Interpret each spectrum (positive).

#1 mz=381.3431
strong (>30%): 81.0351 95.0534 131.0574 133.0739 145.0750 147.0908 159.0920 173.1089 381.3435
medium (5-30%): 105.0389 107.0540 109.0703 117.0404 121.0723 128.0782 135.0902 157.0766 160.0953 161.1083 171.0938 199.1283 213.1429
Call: No confident formula. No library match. Retention time: 8.4 min.

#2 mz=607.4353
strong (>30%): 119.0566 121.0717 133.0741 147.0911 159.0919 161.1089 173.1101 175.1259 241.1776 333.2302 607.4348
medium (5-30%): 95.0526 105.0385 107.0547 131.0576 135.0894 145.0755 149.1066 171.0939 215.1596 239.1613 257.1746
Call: Small ions: 145.0755 C9H9N2+. No confident formula. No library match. Retention time: 8.5 min.

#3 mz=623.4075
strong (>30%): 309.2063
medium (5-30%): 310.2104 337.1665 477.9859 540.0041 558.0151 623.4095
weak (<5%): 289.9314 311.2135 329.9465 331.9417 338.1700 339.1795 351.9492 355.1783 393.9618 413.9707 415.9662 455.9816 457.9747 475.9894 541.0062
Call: Candidate ion formulas, none certain: C37H55N2O6+ (41% of fragment height). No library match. Retention time: 8.6 min.

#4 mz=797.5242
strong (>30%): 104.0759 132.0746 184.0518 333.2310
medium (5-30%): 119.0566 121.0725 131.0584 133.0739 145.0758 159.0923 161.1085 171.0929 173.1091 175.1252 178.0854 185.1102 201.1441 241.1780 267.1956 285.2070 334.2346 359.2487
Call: Small ions: 145.0758 C9H9N2+. No confident formula. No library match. Retention time: 8.2 min.

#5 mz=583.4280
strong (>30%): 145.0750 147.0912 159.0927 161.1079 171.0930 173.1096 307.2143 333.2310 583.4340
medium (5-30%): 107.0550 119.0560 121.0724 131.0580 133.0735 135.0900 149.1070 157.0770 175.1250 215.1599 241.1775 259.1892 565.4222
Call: Small ions: 161.1079 C10H13N2+, 149.1070 C9H13N2+. No confident formula. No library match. Retention time: 8.5 min.

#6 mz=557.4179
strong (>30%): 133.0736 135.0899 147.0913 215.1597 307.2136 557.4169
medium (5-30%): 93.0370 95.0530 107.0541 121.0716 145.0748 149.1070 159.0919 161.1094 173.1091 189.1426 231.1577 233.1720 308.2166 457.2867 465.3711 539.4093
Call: Small ions: 149.1070 C9H13N2+. No confident formula. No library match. Retention time: 8.3 min.

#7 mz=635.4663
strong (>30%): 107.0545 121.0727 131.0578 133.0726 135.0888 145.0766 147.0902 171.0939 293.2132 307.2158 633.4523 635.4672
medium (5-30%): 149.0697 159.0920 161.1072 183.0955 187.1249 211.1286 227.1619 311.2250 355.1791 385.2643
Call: Small ions: 161.1072 C10H13N2+, 145.0766 C9H9N2+. No confident formula. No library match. Retention time: 8.3 min.

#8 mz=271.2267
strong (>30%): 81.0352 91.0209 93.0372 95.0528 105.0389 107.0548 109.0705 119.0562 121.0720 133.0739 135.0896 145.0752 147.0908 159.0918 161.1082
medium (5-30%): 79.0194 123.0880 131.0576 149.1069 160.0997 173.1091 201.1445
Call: No confident formula. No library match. Retention time: 8.3 min.

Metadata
Organism: Sarcophyton glaucum
MS platform: maXis
Setting: Short Drop-Off
Extract: dichloromethane-methanol (1:1)
Latitude and longitude as deposited: 7.27 N, 134.53 E
Method: C18 reverse phase, ESI positive, maXis
Strain: S. glaucum clade D
Material: soft coral crude extract
Project: Sarcophyton coral samples from Palau
